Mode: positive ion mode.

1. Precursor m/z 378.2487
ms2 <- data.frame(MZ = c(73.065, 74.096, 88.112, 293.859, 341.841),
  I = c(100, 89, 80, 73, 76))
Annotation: Best ion formula, uncertain: C18H36NO7+. A better scan would help confirm this. (p = 0.88) The spectrum may be mixed. Observed at 19.0 min. Energy setting: 30.
Peak assignments: 88.112: C5H14N+; 74.096: C4H12N+; 73.065: C4H9O+

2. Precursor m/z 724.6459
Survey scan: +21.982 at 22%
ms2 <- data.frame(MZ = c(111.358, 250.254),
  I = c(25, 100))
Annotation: Best ion formula, uncertain: C44H86NO6+. A better scan would help confirm this. (p = 0.70). Observed at 19.0 min. Energy setting: 30.
Peak assignments: 250.254: C17H32N+

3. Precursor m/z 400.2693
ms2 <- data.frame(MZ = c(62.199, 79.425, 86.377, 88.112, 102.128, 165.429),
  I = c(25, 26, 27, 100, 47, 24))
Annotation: Best ion formula, uncertain: C21H38NO6+. Another ion of the same compound would help confirm this. (p = 0.84) The spectrum may be mixed. Observed at 19.0 min. Energy setting: 30.
Peak assignments: 102.128: C6H16N+; 88.112: C5H14N+

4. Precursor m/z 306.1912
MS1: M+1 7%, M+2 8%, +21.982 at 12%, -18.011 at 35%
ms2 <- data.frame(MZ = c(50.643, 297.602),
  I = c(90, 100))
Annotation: Best ion formula, uncertain: C14H28NO6+. A better scan would help confirm this. Much of the strong signal is not assigned to this ion. Observed at 19.0 min. Energy setting: 30.

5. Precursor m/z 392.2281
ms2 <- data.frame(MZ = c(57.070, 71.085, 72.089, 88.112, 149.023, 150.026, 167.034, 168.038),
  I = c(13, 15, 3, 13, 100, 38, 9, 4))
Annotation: Best ion formula, uncertain: C18H34NO8+. This spectrum alone may not be enough to confirm it. (p = 0.62) The spectrum may be mixed. Observed at 19.0 min. Energy setting: 30.
Peak assignments: 167.034: C8H7O4+; 149.023: C8H5O3+; 71.085: C5H11+; 57.070: C4H9+

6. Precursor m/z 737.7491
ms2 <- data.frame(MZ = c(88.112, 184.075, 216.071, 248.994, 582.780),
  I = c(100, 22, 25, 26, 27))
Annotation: Fragments with one fitting formula: 88.112 C5H14N+. Formula candidates: C47H97N2O3+ 0.39. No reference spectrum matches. The spectrum may be mixed. Observed at 19.0 min. Energy setting: 30.

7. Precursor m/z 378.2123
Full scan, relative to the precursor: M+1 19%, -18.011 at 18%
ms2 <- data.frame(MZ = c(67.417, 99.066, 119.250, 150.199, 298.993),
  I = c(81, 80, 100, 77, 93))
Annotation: The ion is C17H32NO8+. A better scan would help confirm this. Much of the strong signal is not assigned to this ion. Observed at 19.0 min. Energy setting: 30.

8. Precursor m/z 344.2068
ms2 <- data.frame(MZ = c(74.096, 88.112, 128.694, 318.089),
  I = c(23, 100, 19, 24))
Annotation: Best ion formula, uncertain: C17H30NO6+. Another ion of the same compound would help confirm this. (p = 0.66) The spectrum may be mixed. Observed at 19.0 min. Energy setting: 30.
Peak assignments: 88.112: C5H14N+; 74.096: C4H12N+

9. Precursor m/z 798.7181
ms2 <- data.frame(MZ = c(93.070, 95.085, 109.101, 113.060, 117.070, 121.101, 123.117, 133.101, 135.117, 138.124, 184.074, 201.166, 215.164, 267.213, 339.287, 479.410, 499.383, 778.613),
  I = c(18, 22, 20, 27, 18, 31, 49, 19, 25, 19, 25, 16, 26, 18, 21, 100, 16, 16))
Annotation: Best ion formula, uncertain: C48H96NO7+. Another ion of the same compound would help confirm this. (p = 0.51) The spectrum may be mixed. Observed at 19.0 min. Energy setting: 30.
Peak assignments: 215.164: C12H23O3+; 184.074: C9H12O4+•; 135.117: C10H15+; 133.101: C10H13+; 123.117: C9H15+; 121.101: C9H13+; 117.070: C9H9+; 113.060: C6H9O2+; 109.101: C8H13+; 95.085: C7H11+; 93.070: C7H9+

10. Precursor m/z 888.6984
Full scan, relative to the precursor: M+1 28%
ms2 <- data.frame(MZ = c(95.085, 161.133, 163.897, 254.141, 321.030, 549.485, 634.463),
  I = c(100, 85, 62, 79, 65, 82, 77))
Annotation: Best ion formula, uncertain: C57H92NO6+. What was isolated is the M+2 isotope of that ion. Observed at 19.0 min. Energy setting: 30.

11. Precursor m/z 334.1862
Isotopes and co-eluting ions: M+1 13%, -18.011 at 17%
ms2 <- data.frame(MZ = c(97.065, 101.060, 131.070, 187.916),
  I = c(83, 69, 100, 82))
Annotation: C15H28NO7+; most likely C15H24O7 as [M+NH4]+. No structure assigned. A better scan would help confirm this. (p = 0.75). Observed at 19.0 min. Energy setting: 30.
Peak assignments: 131.070: C6H11O3+; 101.060: C5H9O2+; 97.065: C6H9O+

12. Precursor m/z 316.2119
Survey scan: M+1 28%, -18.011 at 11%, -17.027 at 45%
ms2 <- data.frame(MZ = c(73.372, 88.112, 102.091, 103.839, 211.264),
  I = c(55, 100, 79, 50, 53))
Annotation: Best ion formula, uncertain: C16H30NO5+. (p = 0.72). Observed at 19.0 min. Energy setting: 30.
Peak assignments: 102.091: C5H12NO+; 88.112: C5H14N+

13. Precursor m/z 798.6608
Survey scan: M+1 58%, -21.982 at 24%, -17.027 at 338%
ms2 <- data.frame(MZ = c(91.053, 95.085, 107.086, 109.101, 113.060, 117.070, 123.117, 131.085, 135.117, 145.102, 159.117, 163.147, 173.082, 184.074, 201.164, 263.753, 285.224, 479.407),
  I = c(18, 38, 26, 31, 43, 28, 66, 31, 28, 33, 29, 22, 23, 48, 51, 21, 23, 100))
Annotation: Fragments with one fitting formula: 173.082 C9H9N4+, 163.147 C12H19+, 159.117 C12H15+, 135.117 C10H15+, 131.085 C10H11+, 113.060 C6H9O2+, 109.101 C8H13+, 107.086 C8H11+, 95.085 C7H11+. No confident formula. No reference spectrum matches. Observed at 19.0 min. Energy setting: 30.

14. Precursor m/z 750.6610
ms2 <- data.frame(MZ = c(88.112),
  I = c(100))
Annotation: Best ion formula, uncertain: C46H88NO6+. A better scan would help confirm this. (p = 0.75) The spectrum may be mixed. Observed at 19.0 min. Energy setting: 30.

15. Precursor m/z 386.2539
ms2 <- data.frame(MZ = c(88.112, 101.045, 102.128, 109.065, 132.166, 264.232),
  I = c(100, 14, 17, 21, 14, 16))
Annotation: Best ion formula, uncertain: C20H36NO6+. A better scan would help confirm this. (p = 0.80) The spectrum may be mixed. Observed at 19.0 min. Energy setting: 30.
Peak assignments: 264.232: C17H30NO+; 109.065: C7H9O+; 102.128: C6H16N+; 88.112: C5H14N+

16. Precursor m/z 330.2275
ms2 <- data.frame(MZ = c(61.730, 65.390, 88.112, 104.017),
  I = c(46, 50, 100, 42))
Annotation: The ion is C17H32NO5+. A better scan would help confirm this. Much of the strong signal is not assigned to this ion. The spectrum may be mixed. Observed at 19.0 min. Energy setting: 30.

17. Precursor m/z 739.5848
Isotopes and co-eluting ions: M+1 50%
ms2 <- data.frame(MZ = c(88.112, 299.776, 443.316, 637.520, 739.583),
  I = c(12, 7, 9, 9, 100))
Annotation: The ion is C45H80NaO6+. Another ion of the same compound would help confirm this. Observed at 19.0 min. Energy setting: 30.

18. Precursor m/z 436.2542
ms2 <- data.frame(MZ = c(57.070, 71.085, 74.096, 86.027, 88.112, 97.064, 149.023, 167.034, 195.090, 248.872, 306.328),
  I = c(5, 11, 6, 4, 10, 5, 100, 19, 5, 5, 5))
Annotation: Fragments with one fitting formula: 97.064 C6H9O+, 88.112 C5H14N+, 74.096 C4H12N+, 71.085 C5H11+, 57.070 C4H9+. No confident formula. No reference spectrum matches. The spectrum may be mixed. Observed at 19.0 min. Energy setting: 30.

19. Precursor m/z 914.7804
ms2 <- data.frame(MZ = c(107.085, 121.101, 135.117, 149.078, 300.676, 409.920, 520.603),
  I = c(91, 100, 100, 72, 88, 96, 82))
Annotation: Best ion formula, uncertain: C57H104NO7+. The spectrum may be mixed. Observed at 19.0 min. Energy setting: 30.

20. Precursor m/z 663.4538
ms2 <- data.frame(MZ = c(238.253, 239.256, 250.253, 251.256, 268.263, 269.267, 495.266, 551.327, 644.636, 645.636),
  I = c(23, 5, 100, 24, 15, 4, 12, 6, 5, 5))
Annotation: Best ion formula, uncertain: C42H64O4P+. Much of the strong signal is not assigned to this ion. The spectrum may be mixed. Observed at 19.0 min. Energy setting: 30.

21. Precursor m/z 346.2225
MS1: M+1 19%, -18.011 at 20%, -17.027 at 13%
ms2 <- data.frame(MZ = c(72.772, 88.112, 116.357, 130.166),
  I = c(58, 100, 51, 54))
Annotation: Best ion formula, uncertain: C17H32NO6+. A better scan would help confirm this. Much of the strong signal is not assigned to this ion. Observed at 19.0 min. Energy setting: 30.

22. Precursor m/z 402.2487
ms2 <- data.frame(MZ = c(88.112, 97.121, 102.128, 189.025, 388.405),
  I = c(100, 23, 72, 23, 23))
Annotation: Best ion formula, uncertain: C20H36NO7+. A better scan would help confirm this. (p = 0.81) The spectrum may be mixed. Observed at 19.0 min. Energy setting: 30.
Peak assignments: 102.128: C6H16N+; 88.112: C5H14N+

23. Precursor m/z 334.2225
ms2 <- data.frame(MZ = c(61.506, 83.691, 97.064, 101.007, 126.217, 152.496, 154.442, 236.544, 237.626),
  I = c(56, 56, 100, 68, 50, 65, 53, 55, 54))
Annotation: The ion is C16H32NO6+. A better scan would help confirm this. Much of the strong signal is not assigned to this ion. The spectrum may be mixed. Observed at 19.0 min. Energy setting: 30.

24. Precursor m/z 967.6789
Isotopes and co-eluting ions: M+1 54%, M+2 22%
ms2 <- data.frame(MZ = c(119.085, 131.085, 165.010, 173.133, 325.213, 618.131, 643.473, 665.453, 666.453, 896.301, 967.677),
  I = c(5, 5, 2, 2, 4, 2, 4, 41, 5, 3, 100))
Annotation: Best ion formula, uncertain: C63H92NaO6+. Observed at 19.0 min. Energy setting: 30.
Peak assignments: 967.677: C63H92NaO6+ precursor; 643.473: C43H63O4+; 325.213: C20H30NaO2+; 173.133: C13H17+; 131.085: C10H11+; 119.085: C9H11+

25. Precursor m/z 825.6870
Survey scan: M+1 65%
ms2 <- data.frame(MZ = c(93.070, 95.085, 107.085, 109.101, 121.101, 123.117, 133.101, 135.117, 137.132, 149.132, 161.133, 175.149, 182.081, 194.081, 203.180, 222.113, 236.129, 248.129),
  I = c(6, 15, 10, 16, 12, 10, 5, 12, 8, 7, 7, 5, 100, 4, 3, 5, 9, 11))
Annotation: Fragments with one fitting formula: 149.132 C11H17+, 137.132 C10H17+, 133.101 C10H13+, 123.117 C9H15+, 121.101 C9H13+, 109.101 C8H13+, 107.085 C8H11+, 95.085 C7H11+, 93.070 C7H9+. No confident formula. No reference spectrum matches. Observed at 19.0 min. Energy setting: 30.

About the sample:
MS platform: Thermo Orbitrap ID-X Tribrid
Method: positive mode lipidomics, C18
Run type: pooled QC
This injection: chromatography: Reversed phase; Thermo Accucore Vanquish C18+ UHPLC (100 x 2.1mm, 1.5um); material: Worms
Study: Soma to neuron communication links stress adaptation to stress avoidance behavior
